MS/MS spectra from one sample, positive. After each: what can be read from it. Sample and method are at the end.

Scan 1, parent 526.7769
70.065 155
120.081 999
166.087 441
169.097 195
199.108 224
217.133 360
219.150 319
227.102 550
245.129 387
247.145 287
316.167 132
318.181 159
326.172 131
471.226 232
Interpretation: By mass alone: 120.081 C8H10N+, 70.065 C4H8N+. Often a marker: 120.081 (phenylalanine immonium), 70.065 (proline immonium); isomers are possible. Formula: undetermined. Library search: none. Observed at 273 s.

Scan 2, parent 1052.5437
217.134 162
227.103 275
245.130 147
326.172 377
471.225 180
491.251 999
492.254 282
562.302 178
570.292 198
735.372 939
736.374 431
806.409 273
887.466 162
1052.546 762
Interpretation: [M+H]+ of C55H73N9O12; a weak lead is CC(NC(=O)C(NC(=O)C(N)Cc1ccccc1)C(C)C)C(=O)N1CCCC1C(=O)NC(Cc1ccccc1)C(=O)N1CCCC1C(=O)NC(CCC(=O)O)C(=O)NC(C(=O)NC(Cc1ccccc1)C(=O)O)C(C)C or something close to it. Confidence 0.67. Observed at 274 s.
Assigned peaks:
  217.134 = C13H17N2O+
  227.103 = C10H15N2O4+
  245.130 = C14H17N2O2+
  1052.546 = precursor
Ranked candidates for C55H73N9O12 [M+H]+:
  CC(NC(=O)C(NC(=O)C(N)Cc1ccccc1)C(C)C)C(=O)N1CCCC1C(=O)NC(Cc1ccccc1)C(=O)N1CCCC1C(=O)NC(CCC(=O)O)C(=O)NC(C(=O)NC(Cc1ccccc1)C(=O)O)C(C)C 67%
  other 33%

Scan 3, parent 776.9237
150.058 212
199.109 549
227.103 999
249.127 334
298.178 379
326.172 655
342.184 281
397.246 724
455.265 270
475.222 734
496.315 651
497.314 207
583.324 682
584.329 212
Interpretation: Formula: undetermined. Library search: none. Observed at 274 s.

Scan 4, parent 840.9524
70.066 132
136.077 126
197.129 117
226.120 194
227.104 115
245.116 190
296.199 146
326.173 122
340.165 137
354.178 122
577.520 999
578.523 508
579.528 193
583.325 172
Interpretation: By mass alone: 136.077 C8H10NO+. Formula: undetermined. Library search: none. Observed at 275 s.

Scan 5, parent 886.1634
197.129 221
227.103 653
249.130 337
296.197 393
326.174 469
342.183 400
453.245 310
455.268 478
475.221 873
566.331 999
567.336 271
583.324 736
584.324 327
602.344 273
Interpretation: Best ion formula, uncertain: C29H43N7O17P3S+. Confidence 0.58. Observed at 287 s.
Ranked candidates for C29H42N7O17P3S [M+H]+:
  Phenylacetyl-CoA, CC(C)(COP(=O)(O)OP(=O)(O)OCC1OC(n2cnc3c(N)ncnc32)C(O)C1OP(=O)(O)O)C(O)C(=O)NCCC(=O)NCCSC(=O)Cc1ccccc1 47%
  other 53%

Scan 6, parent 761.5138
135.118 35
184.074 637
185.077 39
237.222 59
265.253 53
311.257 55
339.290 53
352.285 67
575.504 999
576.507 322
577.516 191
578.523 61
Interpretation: Likely the lipid PS 34:2 (C40H74NO10P, [M+H]+). The selected precursor is its M+1 isotope peak. Confidence 0.82. Observed at 294 s.

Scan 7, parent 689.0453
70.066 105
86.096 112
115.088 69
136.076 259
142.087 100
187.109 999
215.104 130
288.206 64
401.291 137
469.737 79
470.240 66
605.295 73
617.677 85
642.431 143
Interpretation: By mass alone: 142.087 C7H12NO2+, 136.076 C8H10NO+, 115.088 C5H11N2O+, 86.096 C5H12N+, 70.066 C4H8N+. Often a marker: 136.076 (tyrosine immonium); isomers are possible. Formula: undetermined. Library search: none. Observed at 295 s.

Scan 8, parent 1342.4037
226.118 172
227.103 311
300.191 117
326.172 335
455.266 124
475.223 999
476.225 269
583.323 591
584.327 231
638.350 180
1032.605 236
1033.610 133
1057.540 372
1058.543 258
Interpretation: Formula: undetermined. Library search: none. Observed at 305 s.

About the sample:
Source given for the study: food metagenome
MS platform: maXis
Preparation in this study: Foods extracted in ethanol; C18 reversed-phase UHPLC on a Bruker maXis Impact, positive polarity LC-MS/MS.
Sample: extract: ethanol; method: C18 RP-UHPLC, positive mode, maXis Impact; dose: 10x dilution; material: food
Data set: FOOD Project - Plate 1
Keywords: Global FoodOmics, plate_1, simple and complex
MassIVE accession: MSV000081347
